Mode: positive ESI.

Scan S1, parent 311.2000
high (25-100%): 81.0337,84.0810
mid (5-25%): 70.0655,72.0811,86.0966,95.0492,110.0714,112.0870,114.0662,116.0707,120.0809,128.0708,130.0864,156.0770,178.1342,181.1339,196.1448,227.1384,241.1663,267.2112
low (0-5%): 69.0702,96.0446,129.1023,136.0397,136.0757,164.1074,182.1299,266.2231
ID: Small ions: 120.0809 C8H10N+, 86.0966 C5H12N+, 84.0810 C5H10N+, 72.0811 C4H10N+, 70.0655 C4H8N+. RT 2.1 min.

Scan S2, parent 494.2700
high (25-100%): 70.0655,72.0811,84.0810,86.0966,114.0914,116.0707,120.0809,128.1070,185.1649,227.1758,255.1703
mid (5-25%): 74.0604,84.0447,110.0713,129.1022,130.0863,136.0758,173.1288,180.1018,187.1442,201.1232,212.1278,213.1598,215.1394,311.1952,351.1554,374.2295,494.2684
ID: Small ions: 120.0809 C8H10N+, 116.0707 C5H10NO2+, 86.0966 C5H12N+, 84.0810 C5H10N+, 84.0447 C4H6NO+, 74.0604 C3H8NO+, 72.0811 C4H10N+, 70.0655 C4H8N+. RT 2.1 min.

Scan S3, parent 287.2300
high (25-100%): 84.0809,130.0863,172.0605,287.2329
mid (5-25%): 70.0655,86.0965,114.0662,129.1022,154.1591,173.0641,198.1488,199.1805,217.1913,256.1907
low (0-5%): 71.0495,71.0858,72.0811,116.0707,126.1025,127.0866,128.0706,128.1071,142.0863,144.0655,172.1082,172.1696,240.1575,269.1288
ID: Small ions: 86.0965 C5H12N+, 84.0809 C5H10N+, 72.0811 C4H10N+, 71.0495 C4H7O+, 70.0655 C4H8N+. RT 2.1 min.

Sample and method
Sample origin: Homo sapiens
Acquired on: Q Exactive
Clinical group: healthy
Material: feces
Method: C18 positive ESI, Q Exactive
Extract: ethanol-water (9:1)
Data set: Amerindians UrbanizationGradient
Accession: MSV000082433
